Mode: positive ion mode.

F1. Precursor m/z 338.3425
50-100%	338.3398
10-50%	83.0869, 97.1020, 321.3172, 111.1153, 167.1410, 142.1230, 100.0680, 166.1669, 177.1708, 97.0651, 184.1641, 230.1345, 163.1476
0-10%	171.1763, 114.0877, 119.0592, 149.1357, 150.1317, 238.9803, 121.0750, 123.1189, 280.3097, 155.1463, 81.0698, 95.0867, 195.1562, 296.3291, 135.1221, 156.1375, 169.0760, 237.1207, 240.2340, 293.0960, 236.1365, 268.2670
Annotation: Composition C22H44NO+; not identified further. RT 7.9 min.

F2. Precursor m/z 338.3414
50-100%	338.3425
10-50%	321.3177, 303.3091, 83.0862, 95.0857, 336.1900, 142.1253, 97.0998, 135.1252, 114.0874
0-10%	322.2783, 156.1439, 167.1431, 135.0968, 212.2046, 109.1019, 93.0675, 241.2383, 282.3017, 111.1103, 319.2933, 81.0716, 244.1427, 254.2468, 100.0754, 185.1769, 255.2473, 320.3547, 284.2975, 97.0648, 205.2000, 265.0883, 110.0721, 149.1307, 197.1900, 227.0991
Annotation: Tentative composition C22H44NO+. RT 7.9 min.

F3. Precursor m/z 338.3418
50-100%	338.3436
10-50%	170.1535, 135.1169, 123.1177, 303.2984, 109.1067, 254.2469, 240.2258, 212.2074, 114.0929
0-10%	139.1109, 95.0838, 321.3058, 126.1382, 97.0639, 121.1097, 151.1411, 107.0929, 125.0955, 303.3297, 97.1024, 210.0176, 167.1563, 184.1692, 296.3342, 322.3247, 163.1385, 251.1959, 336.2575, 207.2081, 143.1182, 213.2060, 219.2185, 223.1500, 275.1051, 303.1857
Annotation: Tentative composition C22H44NO+. RT 7.9 min.

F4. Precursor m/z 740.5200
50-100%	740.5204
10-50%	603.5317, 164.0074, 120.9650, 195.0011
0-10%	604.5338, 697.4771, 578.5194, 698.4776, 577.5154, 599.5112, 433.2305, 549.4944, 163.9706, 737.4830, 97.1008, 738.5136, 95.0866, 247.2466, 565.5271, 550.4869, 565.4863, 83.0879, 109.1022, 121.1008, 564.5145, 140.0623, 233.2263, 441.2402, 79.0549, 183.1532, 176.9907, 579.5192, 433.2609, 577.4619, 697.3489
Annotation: Ion C39H76NNaO8P+, likely [M+Na]+ of C39H76NO8P; structure open. Likely class: Glycerophospholipids. Estimated probability 0.75. RT 8.0 min.
Assigned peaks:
- 79.0549 C6H7+
- 95.0866 C7H11+
- 97.1008 C7H13+
- 109.1022 C8H13+
- 121.1008 C9H13+
- 164.0074 C2H8NNaO4P+
- 233.2263 C17H29+
- 433.2305 C19H39NaO7P+
- 441.2402 C21H39NaO6P+
- 549.4944 C38H63NO+•
- 577.5154 C35H70NaO4+
- 599.5112 C34H73NaO4P+
- 603.5317 C37H72NaO4+
- 697.4771 C37H71NaO8P+ (loss of C2H5N)
- 698.4776 C36H70NNaO8P+ (loss of C3H6)

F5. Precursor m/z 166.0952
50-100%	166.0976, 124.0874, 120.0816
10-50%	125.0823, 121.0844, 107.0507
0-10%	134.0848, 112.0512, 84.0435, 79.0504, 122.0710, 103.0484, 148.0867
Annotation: By mass alone: 122.0710 C6H8N3+. RT 8.0 min.

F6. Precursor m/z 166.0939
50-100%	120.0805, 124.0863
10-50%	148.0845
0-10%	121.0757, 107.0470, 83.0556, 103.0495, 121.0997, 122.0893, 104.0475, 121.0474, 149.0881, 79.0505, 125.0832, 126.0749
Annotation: By mass alone: 124.0863 C6H10N3+. RT 8.1 min.

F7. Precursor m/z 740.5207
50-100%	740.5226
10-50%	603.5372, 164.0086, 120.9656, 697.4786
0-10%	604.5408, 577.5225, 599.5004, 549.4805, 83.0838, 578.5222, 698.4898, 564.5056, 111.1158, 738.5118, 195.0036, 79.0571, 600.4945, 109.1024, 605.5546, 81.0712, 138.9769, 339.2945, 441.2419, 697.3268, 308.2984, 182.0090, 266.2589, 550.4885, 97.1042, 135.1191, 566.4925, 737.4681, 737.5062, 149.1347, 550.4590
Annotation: Tentatively the lipid PE 34:1 (C39H76NO8P, [M+Na]+). This scan alone may not settle the call. Estimated probability 0.61. RT 8.1 min.
Assigned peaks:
- 164.0086 C2H8NNaO4P+
- 182.0090 C7H4NO5+
- 195.0036 C3H9NaO6P+
- 577.5225 C37H69O4+
- 599.5004 C37H68NaO4+
- 697.4786 C37H71NaO8P+ (loss of C2H5N)
- 740.5226 precursor

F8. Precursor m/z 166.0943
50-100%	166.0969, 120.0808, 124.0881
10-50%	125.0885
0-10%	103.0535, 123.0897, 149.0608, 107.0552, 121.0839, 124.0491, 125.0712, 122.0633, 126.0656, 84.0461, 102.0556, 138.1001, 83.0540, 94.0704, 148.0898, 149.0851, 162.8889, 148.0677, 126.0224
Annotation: No annotation. RT 8.1 min.

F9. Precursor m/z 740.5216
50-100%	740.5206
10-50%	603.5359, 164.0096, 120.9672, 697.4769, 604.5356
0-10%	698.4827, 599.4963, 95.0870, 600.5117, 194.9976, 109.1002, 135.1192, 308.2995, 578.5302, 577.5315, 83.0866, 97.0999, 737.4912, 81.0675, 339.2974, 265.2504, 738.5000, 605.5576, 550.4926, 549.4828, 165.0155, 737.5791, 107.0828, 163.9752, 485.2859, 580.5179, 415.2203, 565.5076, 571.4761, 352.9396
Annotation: Ion C39H76NNaO8P+, likely [M+Na]+ of C39H76NO8P; structure open. This scan alone may not settle the call. Estimated probability 0.70. RT 8.1 min.
Assigned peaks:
- 83.0866 C6H11+
- 109.1002 C8H13+
- 163.9752 C3H3NO5P+
- 265.2504 C16H34NaO+
- 571.4761 C37H63O4+
- 577.5315 C34H74O4P+
- 697.4769 C37H71NaO8P+ (loss of C2H5N)
- 740.5206 precursor

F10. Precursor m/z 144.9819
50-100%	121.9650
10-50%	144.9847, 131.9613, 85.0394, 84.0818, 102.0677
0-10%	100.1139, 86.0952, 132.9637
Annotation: Likely inorganic or metal-containing ion. This scan alone may not settle the call. Estimated probability 0.56. RT 8.1 min.

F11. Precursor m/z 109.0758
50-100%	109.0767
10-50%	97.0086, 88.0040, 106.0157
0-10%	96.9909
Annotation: Tentative composition C6H9N2+. This scan alone may not settle the call. RT 8.2 min.

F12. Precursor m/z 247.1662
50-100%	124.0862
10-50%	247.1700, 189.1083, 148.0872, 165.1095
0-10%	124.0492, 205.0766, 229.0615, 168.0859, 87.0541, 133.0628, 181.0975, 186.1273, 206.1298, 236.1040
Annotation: Composition C12H19N6+; not identified further. This scan alone may not settle the call. Estimated probability 0.96. RT 8.2 min.
Assigned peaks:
- 124.0862 C6H10N3+
- 148.0872 C8H10N3+ (loss of C4H9N3)

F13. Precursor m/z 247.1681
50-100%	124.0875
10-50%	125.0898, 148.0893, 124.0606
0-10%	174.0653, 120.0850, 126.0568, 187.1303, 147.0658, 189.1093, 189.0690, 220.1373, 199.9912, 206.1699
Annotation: Composition C12H19N6+; not identified further. This scan alone may not settle the call. Estimated probability 0.96. RT 8.2 min.
Assigned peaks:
- 124.0875 C6H10N3+
- 147.0658 C7H7N4+

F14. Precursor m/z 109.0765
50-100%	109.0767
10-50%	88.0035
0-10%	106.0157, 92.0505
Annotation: Ion C6H9N2+, likely [M+H]+ of C6H8N2; structure open. RT 8.3 min.

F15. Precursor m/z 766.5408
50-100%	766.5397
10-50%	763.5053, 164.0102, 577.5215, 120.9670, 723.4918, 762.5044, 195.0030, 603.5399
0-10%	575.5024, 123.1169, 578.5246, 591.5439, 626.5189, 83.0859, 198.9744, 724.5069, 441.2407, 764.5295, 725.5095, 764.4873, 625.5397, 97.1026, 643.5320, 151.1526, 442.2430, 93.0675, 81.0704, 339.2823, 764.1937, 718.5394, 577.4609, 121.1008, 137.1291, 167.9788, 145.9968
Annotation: Tentative composition C41H78NNaO8P+. Estimated probability 0.55. RT 8.3 min.
Assigned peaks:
- 81.0704 C6H9+
- 83.0859 C6H11+
- 121.1008 C9H13+
- 123.1169 C9H15+
- 195.0030 C3H9NaO6P+
- 577.5215 C37H69O4+
- 626.5189 C40H68NO4+
- 723.4918 C39H73NaO8P+ (loss of C2H5N)
- 766.5397 precursor

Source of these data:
Species: Escherichia coli
MS platform: maXis 4G
Preparation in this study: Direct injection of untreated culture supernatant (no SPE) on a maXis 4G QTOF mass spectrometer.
Method: direct injection, maXis 4G
Extract: untreated, no SPE
Material: culture supernatant
Setting: American Gut bloom isolates
Study: AMG Bloom Attack untreated supernatant
Accession: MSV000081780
